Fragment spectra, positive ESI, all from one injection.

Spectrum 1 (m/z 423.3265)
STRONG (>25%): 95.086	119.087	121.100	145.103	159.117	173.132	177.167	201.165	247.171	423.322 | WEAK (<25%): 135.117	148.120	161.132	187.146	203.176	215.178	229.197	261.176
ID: Ion formula probably C29H43O2+. tR 7.6 min.

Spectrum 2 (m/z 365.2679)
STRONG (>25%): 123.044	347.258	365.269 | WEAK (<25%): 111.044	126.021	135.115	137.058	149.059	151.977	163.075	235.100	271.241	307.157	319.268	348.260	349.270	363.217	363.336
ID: Ion C22H37O4+, likely [M+H]+ of C22H36O4; structure open. tR 7.7 min.
Peak assignments: 111.044 C6H7O2+; 123.044 C7H7O2+; 149.059 C9H9O2+; 163.075 C10H11O2+; 271.241 C20H31+ loss of C2H6O4; 347.258 C22H35O3+ loss of H2O; 365.269 precursor

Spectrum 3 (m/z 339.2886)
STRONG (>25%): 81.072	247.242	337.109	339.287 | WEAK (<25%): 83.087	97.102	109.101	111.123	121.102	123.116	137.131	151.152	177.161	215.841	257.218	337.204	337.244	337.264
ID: Ion formula probably C21H39O3+. tR 7.7 min.

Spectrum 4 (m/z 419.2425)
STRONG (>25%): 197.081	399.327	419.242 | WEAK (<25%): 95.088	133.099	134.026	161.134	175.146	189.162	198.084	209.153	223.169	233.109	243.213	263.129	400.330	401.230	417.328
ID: Ion formula probably C24H35O6+. tR 7.7 min.

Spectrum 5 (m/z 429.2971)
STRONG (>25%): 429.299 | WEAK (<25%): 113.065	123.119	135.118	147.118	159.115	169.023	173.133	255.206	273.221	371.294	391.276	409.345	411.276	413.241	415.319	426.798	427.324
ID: Ion formula probably C25H42NaO4+. Another ion of the same compound would help confirm this. tR 7.8 min.

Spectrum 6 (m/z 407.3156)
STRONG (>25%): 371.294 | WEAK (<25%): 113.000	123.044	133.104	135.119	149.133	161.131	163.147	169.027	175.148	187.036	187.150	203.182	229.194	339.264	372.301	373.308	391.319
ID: Likely Methyl Deoxycholate, COC(=O)CCC(C)C1CCC2C3CCC4CC(O)CCC4(C)C3CC(O)C12C or a close isomer (C25H42O4, [M+H]+). Likely class: Steroids and steroid derivatives. tR 7.8 min.
Peak assignments: 123.044 C7H7O2+; 149.133 C11H17+; 161.131 C12H17+; 163.147 C12H19+; 175.148 C13H19+; 229.194 C17H25+; 371.294 C25H39O2+ loss of 2 H2O
Candidates for C25H42O4 [M+H]+, with the chance of each: Methyl Deoxycholate, COC(=O)CCC(C)C1CCC2C3CCC4CC(O)CCC4(C)C3CC(O)C12C 0.15; COC(=O)CCC(C)C1CCC2C3C(O)CC4CC(O)CCC4(C)C3CCC12C 0.14; COC(=O)CCC(C)C1CCC2C3CC(O)C4CC(O)CCC4(C)C3CCC12C 0.07; not listed 0.64

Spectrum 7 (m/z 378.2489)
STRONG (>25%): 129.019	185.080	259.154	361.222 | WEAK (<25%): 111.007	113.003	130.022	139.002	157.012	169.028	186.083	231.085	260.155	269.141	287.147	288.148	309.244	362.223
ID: [M+NH4]+ of C18H32O7, probably Tributyl citrate, CCCCOC(=O)CC(O)(CC(=O)OCCCC)C(=O)OCCCC. Likely class: Carboxylic acids and derivatives. tR 7.8 min.
Peak assignments: 129.019 C5H5O4+; 157.012 C6H5O5+; 185.080 C9H13O4+; 259.154 C13H23O5+; 361.222 C18H33O7+ loss of NH3
Candidates for C18H32O7 [M+NH4]+, with the chance of each: Tributyl citrate, CCCCOC(=O)CC(O)(CC(=O)OCCCC)C(=O)OCCCC 0.72; dibutyl 2-(1-butylperoxyethenyl)-2-hydroxybutanedioate, C=C(OOCCCC)C(O)(CC(=O)OCCCC)C(=O)OCCCC 0.08; tris(2-methylpropyl) 2-hydroxypropane-1,2,3-tricarboxylate, CC(C)COC(=O)CC(O)(CC(=O)OCC(C)C)C(=O)OCC(C)C 0.07; CCCCOC(=O)CC(O)(CC(=O)OCC(C)C)C(=O)OCCCC 0.04; tributyl 1-hydroxypropane-1,2,3-tricarboxylate, CCCCOC(=O)CC(C(=O)OCCCC)C(O)C(=O)OCCCC 0.03; not listed 0.06

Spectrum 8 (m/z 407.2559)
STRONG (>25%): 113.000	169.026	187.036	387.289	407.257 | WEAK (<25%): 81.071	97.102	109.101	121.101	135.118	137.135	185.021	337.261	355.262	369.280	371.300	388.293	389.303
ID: Small ions: 135.118 C10H15+, 121.101 C9H13+, 109.101 C8H13+, 97.102 C7H13+. Formula candidates: C20H40O6P+, score 0.37. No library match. tR 7.9 min.

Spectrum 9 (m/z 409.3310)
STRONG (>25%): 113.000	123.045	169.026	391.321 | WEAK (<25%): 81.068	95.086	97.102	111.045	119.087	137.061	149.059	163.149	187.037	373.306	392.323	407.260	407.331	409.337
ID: Ion C25H45O4+, likely [M+H]+ of C25H44O4; structure open. tR 8.0 min.
Peak assignments: 95.086 C7H11+; 97.102 C7H13+; 111.045 C6H7O2+; 123.045 C7H7O2+; 149.059 C9H9O2+; 163.149 C12H19+; 391.321 C25H43O3+ loss of H2O

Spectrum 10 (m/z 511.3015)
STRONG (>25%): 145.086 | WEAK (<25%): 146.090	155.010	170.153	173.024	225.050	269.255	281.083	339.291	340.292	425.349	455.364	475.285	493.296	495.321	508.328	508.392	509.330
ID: Ion formula probably C24H48O9P+. tR 8.0 min.
Peak assignments: 145.086 C7H13O3+; 155.010 C3H8O5P+; 339.291 C21H39O3+; 493.296 C24H46O8P+ loss of H2O

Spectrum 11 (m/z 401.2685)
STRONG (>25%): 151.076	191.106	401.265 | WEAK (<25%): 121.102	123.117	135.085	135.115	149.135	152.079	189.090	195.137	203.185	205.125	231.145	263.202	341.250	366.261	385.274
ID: [M+H]+ of C25H36O4; best candidate, uncertain: 11'-carboxy-gamma-tocotrienol, CC(=CCCC1(C)CCc2cc(O)c(C)c(C)c2O1)CCC=C(C)CCC(=O)O. tR 8.0 min.
Peak assignments: 123.117 C9H15+; 151.076 C9H11O2+; 191.106 C12H15O2+; 195.137 C12H19O2+; 263.202 C17H27O2+; 401.265 precursor
Candidates for C25H36O4 [M+H]+, with the chance of each: 11'-carboxy-gamma-tocotrienol, CC(=CCCC1(C)CCc2cc(O)c(C)c(C)c2O1)CCC=C(C)CCC(=O)O 0.53; not listed 0.47

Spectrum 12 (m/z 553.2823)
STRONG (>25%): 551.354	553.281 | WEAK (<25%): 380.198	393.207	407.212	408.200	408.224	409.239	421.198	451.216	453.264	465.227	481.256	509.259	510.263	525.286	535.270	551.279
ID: Precursor loses H2O to 535.270, CO to 525.286. No confident formula. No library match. tR 8.0 min.

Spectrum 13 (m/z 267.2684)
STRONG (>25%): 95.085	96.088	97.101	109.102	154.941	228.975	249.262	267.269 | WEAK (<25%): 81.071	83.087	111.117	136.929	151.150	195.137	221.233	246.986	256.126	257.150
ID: The ion is C18H35O+. tR 8.0 min.

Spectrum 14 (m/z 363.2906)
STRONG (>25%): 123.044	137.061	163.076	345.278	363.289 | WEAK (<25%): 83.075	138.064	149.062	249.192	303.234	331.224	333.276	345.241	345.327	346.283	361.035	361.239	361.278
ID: Ion formula probably C23H39O3+. tR 8.1 min.
Peak assignments: 123.044 C7H7O2+; 137.061 C8H9O2+; 163.076 C10H11O2+; 303.234 C20H31O2+ loss of C3H8O; 345.278 C23H37O2+ loss of H2O; 363.289 precursor
Candidates for C23H38O3 [M+H]+, with the chance of each: 2-[(Z,2R)-2-hydroxyheptadec-8-enyl]benzene-1,4-diol, CCCCCCCCC=CCCCCCC(O)Cc1cc(O)ccc1O 0.05; Hansfordiol E, CC(O)CCCCCCC=CCCCCCCCc1cc(O)cc(O)c1 0.04; 5-[(Z,11S)-11-hydroxyheptadec-8-enyl]benzene-1,3-diol, CCCCCCC(O)CC=CCCCCCCCc1cc(O)cc(O)c1 0.04; not listed 0.87

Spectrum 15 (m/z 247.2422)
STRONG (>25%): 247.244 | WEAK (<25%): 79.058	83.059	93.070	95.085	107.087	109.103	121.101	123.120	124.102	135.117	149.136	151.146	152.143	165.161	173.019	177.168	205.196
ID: The ion is C18H31+. tR 8.2 min.

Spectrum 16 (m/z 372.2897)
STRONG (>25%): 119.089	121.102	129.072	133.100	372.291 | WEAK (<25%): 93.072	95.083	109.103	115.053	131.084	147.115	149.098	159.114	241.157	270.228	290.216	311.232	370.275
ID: Ion formula probably C24H38NO2+. tR 8.2 min.

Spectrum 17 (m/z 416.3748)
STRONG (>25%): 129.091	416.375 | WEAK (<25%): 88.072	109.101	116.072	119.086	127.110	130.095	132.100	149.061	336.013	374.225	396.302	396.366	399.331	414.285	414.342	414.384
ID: Small ions: 119.086 C9H11+, 116.072 C5H10NO2+, 109.101 C8H13+. Formula candidates: C24H50NO4+, score 0.28. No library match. tR 8.3 min.

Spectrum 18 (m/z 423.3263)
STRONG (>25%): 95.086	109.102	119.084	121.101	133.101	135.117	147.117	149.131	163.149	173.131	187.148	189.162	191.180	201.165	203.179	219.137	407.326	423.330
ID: Small ions: 163.149 C12H19+, 147.117 C11H15+, 135.117 C10H15+, 133.101 C10H13+, 121.101 C9H13+, 109.102 C8H13+, 95.086 C7H11+. No confident formula. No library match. tR 8.4 min.

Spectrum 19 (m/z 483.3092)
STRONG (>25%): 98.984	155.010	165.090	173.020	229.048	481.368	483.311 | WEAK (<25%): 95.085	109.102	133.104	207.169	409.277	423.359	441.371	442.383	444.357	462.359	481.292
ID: Small ions: 109.102 C8H13+, 95.085 C7H11+. No confident formula. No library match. tR 8.4 min.

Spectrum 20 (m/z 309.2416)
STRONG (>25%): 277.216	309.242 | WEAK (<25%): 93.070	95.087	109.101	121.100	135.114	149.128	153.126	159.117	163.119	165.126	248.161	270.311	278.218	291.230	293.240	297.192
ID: Ion C19H33O3+, likely [M+H]+ of C19H32O3; structure open. Likely class: Fatty Acyls. tR 8.4 min.
Peak assignments: 93.070 C7H9+; 109.101 C8H13+; 121.100 C9H13+; 159.117 C12H15+; 165.126 C11H17O+; 277.216 C18H29O2+ loss of CH4O; 291.230 C19H31O2+ loss of H2O; 309.242 precursor

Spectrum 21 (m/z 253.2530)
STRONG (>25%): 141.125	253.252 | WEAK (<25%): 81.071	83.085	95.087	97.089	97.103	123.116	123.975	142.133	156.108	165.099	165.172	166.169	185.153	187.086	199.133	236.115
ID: Ion formula probably C17H33O+. tR 8.5 min.

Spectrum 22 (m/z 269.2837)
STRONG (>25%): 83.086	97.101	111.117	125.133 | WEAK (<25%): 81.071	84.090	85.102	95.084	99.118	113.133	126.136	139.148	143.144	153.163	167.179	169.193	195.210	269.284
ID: The ion is C18H37O+. tR 8.5 min.
Peak assignments: 83.086 C6H11+; 85.102 C6H13+; 97.101 C7H13+; 99.118 C7H15+; 111.117 C8H15+; 113.133 C8H17+; 125.133 C9H17+; 139.148 C10H19+; 153.163 C11H21+; 195.210 C14H27+ loss of C4H10O; 269.284 precursor

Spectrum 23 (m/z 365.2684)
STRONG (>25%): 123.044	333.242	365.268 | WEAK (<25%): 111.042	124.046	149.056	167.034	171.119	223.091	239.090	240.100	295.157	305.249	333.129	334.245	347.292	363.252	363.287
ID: Ion C22H37O4+, likely [M+H]+ of C22H36O4; structure open. tR 8.5 min.
Peak assignments: 123.044 C7H7O2+; 167.034 C8H7O4+; 305.249 C20H33O2+ loss of C2H4O2; 333.242 C21H33O3+ loss of CH4O; 365.268 precursor

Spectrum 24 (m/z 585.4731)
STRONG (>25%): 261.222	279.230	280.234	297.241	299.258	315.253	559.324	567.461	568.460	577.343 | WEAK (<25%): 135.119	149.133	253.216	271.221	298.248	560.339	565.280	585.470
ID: Ion formula probably C34H65O7+. tR 8.5 min.
Peak assignments: 149.133 C11H17+; 253.216 C16H29O2+; 261.222 C18H29O+; 279.230 C18H31O2+; 297.241 C18H33O3+; 299.258 C18H35O3+; 315.253 C18H35O4+; 567.461 C34H63O6+ loss of H2O; 585.470 precursor

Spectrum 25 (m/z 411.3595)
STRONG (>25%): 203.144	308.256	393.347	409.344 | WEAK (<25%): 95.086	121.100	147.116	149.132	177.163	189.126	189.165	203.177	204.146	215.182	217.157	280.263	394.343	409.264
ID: Precursor loses H2O to 393.347. Small ions: 95.086 C7H11+. Formula candidates: C24H47N2O3+, score 0.44. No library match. tR 8.6 min.

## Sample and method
Sample origin: Mus musculus
Instrument: maXis
Sample metadata: material: cecum; treatment: control with PIC
Data set: CalTech murine model autism study
